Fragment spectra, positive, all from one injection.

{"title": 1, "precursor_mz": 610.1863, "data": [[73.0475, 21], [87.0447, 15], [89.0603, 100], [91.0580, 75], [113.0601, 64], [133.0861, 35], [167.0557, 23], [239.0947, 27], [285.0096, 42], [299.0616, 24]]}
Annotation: Likely siloxane background ion. This scan alone may not settle the call. Confidence 0.91. Elutes at 11.8 min.

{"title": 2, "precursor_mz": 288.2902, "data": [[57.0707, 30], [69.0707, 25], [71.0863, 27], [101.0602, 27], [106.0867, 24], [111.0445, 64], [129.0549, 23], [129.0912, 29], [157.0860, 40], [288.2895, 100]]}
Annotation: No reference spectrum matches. No confident formula. Low-mass fragments fit 106.0867 C4H12NO2+, 71.0863 C5H11+, 69.0707 C5H9+. Elutes at 11.9 min.

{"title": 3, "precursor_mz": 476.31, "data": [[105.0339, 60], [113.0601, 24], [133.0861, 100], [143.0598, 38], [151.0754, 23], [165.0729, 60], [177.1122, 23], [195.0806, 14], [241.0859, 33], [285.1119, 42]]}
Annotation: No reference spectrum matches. No confident formula. Low-mass fragments fit 113.0601 C6H9O2+. Elutes at 11.8 min.

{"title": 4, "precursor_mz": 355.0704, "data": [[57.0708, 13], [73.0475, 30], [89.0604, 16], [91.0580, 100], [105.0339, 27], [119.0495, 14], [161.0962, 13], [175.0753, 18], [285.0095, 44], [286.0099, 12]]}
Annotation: Likely siloxane background ion. Confidence 0.95. Elutes at 11.9 min.

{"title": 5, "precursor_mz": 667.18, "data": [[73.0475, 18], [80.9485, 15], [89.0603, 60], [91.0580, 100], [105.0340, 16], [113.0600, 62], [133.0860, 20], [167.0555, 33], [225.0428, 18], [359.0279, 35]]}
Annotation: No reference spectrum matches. No confident formula. Low-mass fragments fit 113.0600 C6H9O2+, 89.0603 C4H9O2+. Elutes at 11.9 min.

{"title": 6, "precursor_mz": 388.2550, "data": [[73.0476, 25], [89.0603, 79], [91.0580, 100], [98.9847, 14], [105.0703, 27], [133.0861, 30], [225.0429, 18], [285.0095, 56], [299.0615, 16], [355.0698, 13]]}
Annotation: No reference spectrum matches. No confident formula. Low-mass fragments fit 105.0703 C8H9+, 89.0603 C4H9O2+. Elutes at 11.8 min.

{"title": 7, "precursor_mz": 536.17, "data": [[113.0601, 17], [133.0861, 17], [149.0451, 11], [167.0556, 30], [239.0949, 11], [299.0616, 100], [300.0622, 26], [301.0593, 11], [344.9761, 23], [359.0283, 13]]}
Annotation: Likely siloxane background ion. Confidence 0.95. Elutes at 11.9 min.

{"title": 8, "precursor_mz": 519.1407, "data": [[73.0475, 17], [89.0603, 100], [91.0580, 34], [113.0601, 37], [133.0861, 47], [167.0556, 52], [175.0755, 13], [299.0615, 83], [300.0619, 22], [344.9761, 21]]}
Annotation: Likely metal adduct ion. Confidence 0.79. Elutes at 11.9 min.

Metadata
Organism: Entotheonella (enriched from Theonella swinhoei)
Instrument: Q Exactive
Preparation in this study: Whole sponge extracts and extracts of Entotheonella-enriched cell fractions from differential centrifugation; UPLC-MS/MS or nanoLC-MS/MS on a Q Exactive.
Project: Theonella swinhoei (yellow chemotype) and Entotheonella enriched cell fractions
